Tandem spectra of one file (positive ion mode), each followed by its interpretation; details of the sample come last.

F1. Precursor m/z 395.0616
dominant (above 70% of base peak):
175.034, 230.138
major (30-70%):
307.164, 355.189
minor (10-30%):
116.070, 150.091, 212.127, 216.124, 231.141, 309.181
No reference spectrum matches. No formula scored well. Small ions: 116.070 C5H10NO2+. Elutes at 1.7 min.

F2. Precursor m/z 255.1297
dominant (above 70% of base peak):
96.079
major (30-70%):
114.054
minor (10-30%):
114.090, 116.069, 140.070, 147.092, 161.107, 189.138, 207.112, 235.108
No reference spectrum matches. Candidate ion formulas, none certain: C12H19N2O4+ (89% of fragment height). Small ions: 116.069 C5H10NO2+. Elutes at 4.3 min.

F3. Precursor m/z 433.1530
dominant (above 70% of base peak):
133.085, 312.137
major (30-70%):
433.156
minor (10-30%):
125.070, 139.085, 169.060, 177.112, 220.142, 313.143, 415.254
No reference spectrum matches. Candidate ion formulas, none certain: C20H25N4O5S+ (95% of fragment height). Elutes at 4.4 min.

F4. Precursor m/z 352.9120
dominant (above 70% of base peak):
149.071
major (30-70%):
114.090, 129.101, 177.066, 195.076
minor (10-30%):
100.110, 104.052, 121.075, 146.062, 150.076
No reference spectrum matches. No formula scored well. Small ions: 100.110 C6H14N+. Elutes at 4.7 min.

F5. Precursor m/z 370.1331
dominant (above 70% of base peak):
200.164
major (30-70%):
129.102, 130.085 [C6H12NO2+], 147.112
minor (10-30%):
131.048 [C9H7O+], 165.104, 182.154, 227.105, 228.161, 306.161
Tentative composition C17H21N3NaO5+. This ion alone may not settle the call. Estimated probability 0.73. Elutes at 4.8 min.

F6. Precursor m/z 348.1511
dominant (above 70% of base peak):
129.102
major (30-70%):
114.091 [C6H12NO+], 146.061 [C9H8NO+], 188.071 [C11H10NO2+], 257.195
minor (10-30%):
96.079 [C6H10N+], 101.106 [C5H13N2+], 130.069, 139.087 [C7H11N2O+], 213.159
C17H22N3O5+; most likely C17H21N3O5 as [M+H]+. No structure assigned. This scan alone may not settle the call. Estimated probability 0.78. Elutes at 4.8 min.

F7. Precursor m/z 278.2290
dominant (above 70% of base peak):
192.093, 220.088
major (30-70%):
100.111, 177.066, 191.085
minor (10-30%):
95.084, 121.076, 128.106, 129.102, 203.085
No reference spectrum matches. No formula scored well. Small ions: 100.111 C6H14N+. Elutes at 4.9 min.

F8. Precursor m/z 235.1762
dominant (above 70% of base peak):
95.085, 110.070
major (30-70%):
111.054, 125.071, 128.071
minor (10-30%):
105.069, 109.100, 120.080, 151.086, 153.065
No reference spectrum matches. No formula scored well. Elutes at 4.9 min.

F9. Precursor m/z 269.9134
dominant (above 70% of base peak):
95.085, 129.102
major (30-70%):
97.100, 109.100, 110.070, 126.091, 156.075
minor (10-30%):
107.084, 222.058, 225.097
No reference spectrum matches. No formula scored well. Elutes at 5.0 min.

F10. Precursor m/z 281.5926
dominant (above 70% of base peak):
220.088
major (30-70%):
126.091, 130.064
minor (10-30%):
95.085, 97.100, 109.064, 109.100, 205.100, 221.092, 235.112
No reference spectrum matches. No formula scored well. Elutes at 5.0 min.

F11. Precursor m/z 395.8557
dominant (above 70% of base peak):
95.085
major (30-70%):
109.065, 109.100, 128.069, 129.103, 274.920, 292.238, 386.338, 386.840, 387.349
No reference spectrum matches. No formula scored well. Elutes at 5.0 min.

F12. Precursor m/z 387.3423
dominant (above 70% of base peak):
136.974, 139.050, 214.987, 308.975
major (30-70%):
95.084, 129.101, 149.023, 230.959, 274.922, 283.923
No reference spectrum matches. No formula scored well. Elutes at 5.0 min.

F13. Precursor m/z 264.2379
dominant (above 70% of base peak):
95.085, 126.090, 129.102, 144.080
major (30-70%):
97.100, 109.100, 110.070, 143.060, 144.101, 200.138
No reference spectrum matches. No formula scored well. Small ions: 97.100 C7H13+. Elutes at 5.0 min.

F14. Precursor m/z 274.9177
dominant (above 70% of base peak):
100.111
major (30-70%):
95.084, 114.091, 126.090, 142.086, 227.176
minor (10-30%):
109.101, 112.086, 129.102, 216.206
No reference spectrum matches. No formula scored well. Elutes at 5.1 min.

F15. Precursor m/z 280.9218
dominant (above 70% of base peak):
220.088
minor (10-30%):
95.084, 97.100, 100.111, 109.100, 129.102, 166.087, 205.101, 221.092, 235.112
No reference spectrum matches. No formula scored well. Elutes at 5.1 min.

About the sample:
Source: Photorhabdus or Xenorhabdus
Instrument: impact
Preparation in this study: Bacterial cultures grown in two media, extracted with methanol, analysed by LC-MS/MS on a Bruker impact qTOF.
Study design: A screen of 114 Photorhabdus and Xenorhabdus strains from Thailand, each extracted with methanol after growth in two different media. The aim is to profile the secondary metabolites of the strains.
Method: Bruker impact qTOF LC-MS/MS
Extract: methanol
Material: bacterial culture extract
Project: PhotoXeno Thai screen
